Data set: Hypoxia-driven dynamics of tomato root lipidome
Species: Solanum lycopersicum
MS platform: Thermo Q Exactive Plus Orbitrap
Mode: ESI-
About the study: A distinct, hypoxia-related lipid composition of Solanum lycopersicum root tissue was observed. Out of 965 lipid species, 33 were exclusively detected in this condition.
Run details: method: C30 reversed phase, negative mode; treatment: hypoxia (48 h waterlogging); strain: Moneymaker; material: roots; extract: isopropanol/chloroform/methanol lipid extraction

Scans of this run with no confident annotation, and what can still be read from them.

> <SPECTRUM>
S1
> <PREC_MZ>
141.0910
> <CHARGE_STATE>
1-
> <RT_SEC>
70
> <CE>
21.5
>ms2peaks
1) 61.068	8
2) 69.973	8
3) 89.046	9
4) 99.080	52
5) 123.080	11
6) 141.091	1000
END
Precursor loses H2O to 123.080, C2H2O to 99.080.

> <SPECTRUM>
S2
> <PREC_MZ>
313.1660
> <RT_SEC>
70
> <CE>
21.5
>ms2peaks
1) 75.007	417
2) 101.059	92
3) 129.054	83
4) 163.839	81
5) 171.102	71
6) 223.170	989 [C14H23O2- loss of C2H2O4]
7) 223.190	75
8) 255.232	79
9) 267.160	1000 [C15H23O4- loss of CH2O2]
10) 295.192	147
END
Tentative composition C16H25O6-. Estimated probability 0.64.

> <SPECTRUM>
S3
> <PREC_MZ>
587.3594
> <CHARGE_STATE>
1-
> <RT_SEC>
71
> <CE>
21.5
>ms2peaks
1) 71.012	28
2) 221.154	190 [C14H21O2-]
3) 236.105	353 [C13H16O4-•]
4) 293.176	1000 [C17H25O4-]
END
Tentative composition C34H51O8-. Estimated probability 0.77.

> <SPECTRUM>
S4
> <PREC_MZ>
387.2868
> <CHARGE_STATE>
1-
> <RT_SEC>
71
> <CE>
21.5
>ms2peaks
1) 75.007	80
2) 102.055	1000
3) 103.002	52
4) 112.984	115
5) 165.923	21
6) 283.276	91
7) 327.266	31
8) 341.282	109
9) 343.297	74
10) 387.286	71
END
Tentative composition C20H39N2O5-.

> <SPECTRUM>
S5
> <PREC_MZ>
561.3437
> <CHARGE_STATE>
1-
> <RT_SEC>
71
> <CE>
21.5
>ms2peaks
1) 59.012	44
2) 71.012	28
3) 101.059	39
4) 221.154	184 [C14H21O2-]
5) 223.170	315 [C14H23O2-]
6) 236.105	381 [C13H16O4-•]
7) 267.161	310 [C15H23O4-]
8) 293.176	1000 [C17H25O4-]
END
Tentative composition C32H49O8-. Estimated probability 0.57.

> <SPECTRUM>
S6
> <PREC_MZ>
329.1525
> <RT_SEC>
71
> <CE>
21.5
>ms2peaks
1) 71.013	28
2) 157.122	60 [C9H17O2-]
3) 211.170	31
4) 221.154	295 [C14H21O2-]
5) 236.105	342
6) 239.165	125 [C14H23O3- loss of C3H3ClO]
7) 283.155	342
8) 293.176	1000 [C17H25O4- loss of HCl]
END
Ion C17H26ClO4-, likely [M+Cl]- of C17H26O4; structure open. Estimated probability 0.76. The spectrum may be mixed.

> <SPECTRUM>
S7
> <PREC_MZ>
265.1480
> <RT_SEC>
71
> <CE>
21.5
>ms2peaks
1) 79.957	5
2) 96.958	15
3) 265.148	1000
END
Ion formula C12H25O4S-; adduct and structure open. A better scan would help confirm this.

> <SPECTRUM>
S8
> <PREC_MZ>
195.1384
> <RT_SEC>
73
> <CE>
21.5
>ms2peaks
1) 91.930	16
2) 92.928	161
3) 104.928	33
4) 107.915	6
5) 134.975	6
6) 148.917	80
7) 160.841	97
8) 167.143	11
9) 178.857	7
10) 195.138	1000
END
Likely inorganic or metal-containing ion. Estimated probability 0.80. The spectrum may be mixed.

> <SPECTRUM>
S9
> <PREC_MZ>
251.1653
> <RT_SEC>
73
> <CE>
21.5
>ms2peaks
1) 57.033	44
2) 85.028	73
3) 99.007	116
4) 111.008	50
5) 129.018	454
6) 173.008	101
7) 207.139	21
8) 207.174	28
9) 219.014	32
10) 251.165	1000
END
Tentative composition C15H23O3-. The spectrum may be mixed.

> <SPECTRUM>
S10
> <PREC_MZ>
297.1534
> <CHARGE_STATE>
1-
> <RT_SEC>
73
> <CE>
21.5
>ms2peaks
1) 134.893	8
2) 235.170	30 [C15H23O2- loss of CH2OS]
3) 250.153	13
4) 297.152	1000 [precursor]
END
Ion C16H25O3S-, likely [M-H]- of C16H26O3S; structure open. Likely class: Benzene and substituted derivatives. A better scan would help confirm this. Estimated probability 0.72.

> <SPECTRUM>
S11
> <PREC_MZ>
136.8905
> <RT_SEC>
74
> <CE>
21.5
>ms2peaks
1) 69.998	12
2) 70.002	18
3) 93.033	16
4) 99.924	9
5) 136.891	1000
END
Likely inorganic or metal-containing ion. A better scan would help confirm this. Estimated probability 0.78.

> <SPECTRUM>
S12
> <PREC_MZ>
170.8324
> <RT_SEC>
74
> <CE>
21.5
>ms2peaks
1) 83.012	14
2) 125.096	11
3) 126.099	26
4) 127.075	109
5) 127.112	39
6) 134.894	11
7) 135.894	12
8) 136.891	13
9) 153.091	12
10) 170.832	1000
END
Likely inorganic or metal-containing ion. A better scan would help confirm this. Estimated probability 0.78.

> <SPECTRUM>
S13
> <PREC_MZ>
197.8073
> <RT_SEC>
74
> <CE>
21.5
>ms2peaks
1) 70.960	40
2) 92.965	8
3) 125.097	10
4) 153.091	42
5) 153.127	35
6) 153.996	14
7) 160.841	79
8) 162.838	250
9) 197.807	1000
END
Likely inorganic or metal-containing ion. A better scan would help confirm this. Estimated probability 0.78.

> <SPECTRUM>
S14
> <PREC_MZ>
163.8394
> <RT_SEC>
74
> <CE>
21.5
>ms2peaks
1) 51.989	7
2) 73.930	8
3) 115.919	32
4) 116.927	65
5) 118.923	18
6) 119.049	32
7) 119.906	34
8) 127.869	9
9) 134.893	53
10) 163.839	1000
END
Likely inorganic or metal-containing ion. Estimated probability 0.80.

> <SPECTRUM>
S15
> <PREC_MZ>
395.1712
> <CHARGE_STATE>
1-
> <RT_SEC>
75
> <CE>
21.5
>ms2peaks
1) 83.012	143
2) 99.007	475
3) 112.986	102
4) 139.002	173
5) 142.997	412
6) 154.998	510
7) 173.008	257 [C6H5O6-]
8) 194.021	259 [C9H6O5-•]
9) 335.169	277
10) 377.161	1000 [C20H25O7- loss of H2O]
END
Tentative composition C20H27O8-. Estimated probability 0.64.

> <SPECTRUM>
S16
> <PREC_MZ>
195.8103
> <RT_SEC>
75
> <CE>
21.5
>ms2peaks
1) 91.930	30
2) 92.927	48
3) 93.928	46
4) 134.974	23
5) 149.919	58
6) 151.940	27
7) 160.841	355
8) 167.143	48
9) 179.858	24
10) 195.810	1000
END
Likely inorganic or metal-containing ion. Estimated probability 0.80. The spectrum may be mixed.

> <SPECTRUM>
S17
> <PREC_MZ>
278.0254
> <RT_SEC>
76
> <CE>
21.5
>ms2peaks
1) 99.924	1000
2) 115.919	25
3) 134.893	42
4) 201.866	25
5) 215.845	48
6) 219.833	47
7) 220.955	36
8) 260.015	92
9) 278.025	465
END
Likely inorganic or metal-containing ion. Estimated probability 0.80.

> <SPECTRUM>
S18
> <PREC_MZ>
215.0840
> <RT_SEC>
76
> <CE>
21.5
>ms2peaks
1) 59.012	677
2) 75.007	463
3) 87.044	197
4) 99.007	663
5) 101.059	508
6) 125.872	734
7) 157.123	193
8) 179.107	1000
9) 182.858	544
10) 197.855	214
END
Precursor loses HCl to 179.107.

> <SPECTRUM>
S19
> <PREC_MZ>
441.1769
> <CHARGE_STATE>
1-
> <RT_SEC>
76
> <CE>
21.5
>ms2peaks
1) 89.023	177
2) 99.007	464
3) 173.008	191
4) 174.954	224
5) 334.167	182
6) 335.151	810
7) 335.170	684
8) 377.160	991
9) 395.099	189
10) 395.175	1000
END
Tentative composition C21H29O10-.

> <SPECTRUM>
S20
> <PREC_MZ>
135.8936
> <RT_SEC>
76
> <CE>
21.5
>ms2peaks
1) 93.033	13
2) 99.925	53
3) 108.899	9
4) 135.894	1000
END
Likely inorganic or metal-containing ion. A better scan would help confirm this. Estimated probability 0.78.

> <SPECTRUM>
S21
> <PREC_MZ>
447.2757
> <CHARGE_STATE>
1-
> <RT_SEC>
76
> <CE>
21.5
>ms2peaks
1) 158.975	27
2) 179.107	77 [C11H15O2-]
3) 179.827	24
4) 223.170	1000 [C14H23O2-]
5) 223.192	37
6) 267.160	715 [C15H23O4-]
7) 269.006	34
END
Tentative composition C26H39O6-. Estimated probability 0.66.

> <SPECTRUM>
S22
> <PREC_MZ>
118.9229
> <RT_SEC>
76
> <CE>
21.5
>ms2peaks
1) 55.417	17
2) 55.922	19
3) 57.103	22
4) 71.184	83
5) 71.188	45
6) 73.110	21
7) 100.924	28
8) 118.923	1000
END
Likely inorganic or metal-containing ion. A better scan would help confirm this. Estimated probability 0.78. The spectrum may be mixed.

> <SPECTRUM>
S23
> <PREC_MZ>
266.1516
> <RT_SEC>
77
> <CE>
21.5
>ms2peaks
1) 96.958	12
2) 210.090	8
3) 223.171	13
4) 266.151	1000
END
Tentative composition C12H25O4S-. What was isolated is the M+1 isotope of that ion.

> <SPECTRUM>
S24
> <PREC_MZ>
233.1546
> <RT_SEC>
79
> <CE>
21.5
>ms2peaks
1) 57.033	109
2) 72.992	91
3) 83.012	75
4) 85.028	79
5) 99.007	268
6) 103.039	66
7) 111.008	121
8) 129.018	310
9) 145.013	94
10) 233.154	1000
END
Tentative composition C15H21O2-. This ion alone may not settle the call. The spectrum may be mixed.

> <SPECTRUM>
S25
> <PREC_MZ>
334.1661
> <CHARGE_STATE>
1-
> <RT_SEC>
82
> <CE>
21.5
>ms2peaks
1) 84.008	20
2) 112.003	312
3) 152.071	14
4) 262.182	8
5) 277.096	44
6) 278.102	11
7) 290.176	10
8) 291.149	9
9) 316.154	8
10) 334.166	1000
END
Tentative composition C18H24NO5-.

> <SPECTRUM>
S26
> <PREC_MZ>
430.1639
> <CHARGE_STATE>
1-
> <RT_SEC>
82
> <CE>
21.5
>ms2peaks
1) 99.007	25
2) 294.171	36
3) 332.186	20
4) 334.166	1000 [C18H24NO5- loss of C2H5ClO2]
5) 358.164	22
6) 376.177	34
7) 394.187	621 [C20H28NO7- loss of HCl]
8) 430.163	165 [precursor]
END
Tentative composition C20H29ClNO7-. This ion alone may not settle the call. Estimated probability 0.74.

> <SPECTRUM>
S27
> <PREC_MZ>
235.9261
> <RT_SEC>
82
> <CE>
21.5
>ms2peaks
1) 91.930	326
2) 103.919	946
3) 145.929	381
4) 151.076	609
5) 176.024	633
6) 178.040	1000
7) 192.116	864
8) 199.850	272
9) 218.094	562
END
Likely inorganic or metal-containing ion. A better scan would help confirm this. Estimated probability 0.78. The spectrum may be mixed.

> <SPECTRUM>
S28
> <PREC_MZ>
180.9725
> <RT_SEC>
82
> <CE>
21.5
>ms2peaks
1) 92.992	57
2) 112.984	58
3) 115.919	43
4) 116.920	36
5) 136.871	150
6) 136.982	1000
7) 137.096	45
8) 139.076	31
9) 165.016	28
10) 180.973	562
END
Likely inorganic or metal-containing ion. Estimated probability 0.80. The spectrum may be mixed.

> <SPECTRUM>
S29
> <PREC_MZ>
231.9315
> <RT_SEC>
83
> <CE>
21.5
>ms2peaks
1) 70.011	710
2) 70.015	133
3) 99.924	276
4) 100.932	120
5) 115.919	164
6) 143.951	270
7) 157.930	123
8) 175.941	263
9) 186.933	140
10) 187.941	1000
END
Likely inorganic or metal-containing ion. Estimated probability 0.80.

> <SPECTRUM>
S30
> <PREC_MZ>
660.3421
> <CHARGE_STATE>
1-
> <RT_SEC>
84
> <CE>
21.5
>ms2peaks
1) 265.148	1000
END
Candidate ion formulas, none certain: C32H54NO11S-, score 0.28.

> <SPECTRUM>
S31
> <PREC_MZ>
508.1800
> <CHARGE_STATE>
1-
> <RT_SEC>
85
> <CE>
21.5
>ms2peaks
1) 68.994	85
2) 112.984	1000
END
Tentative composition C22H31NNaO11-. This ion alone may not settle the call.

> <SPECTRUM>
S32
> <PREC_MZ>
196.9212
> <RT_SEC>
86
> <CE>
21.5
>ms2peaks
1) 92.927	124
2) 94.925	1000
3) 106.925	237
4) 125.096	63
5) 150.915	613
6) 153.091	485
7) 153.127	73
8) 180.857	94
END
Likely inorganic or metal-containing ion. Estimated probability 0.80.

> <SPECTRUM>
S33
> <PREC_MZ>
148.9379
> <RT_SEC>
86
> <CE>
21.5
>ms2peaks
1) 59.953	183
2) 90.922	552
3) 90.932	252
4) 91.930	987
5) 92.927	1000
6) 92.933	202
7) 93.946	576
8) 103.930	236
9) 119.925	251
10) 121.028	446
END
Likely inorganic or metal-containing ion. Estimated probability 0.80. The spectrum may be mixed.

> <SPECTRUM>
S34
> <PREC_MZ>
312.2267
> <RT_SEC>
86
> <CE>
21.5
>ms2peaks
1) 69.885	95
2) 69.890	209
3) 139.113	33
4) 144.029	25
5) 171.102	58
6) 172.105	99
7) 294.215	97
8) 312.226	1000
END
Tentative composition C18H31O4-. What was isolated is the M+1 isotope of that ion.
